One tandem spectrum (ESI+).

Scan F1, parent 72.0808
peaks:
- {mass: 72.081, i: 1000, ion: "precursor"}
- {mass: 55.055, i: 440, ion: "C4H7+"}
- {mass: 57.058, i: 119}
- {mass: 61.083, i: 21}
- {mass: 66.030, i: 20}
- {mass: 55.660, i: 20}
Call: Composition C4H10N+; not identified further. Estimated probability 1.00. tR 13.5 min.

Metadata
Source: Homo sapiens
Preparation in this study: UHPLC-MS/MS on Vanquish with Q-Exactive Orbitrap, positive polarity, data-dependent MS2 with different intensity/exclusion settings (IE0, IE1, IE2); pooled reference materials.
Sample: method: LC-MS/MS positive, data-dependent MS2 setting IE2; material: plasma (reference material SRM 1950)
Dataset: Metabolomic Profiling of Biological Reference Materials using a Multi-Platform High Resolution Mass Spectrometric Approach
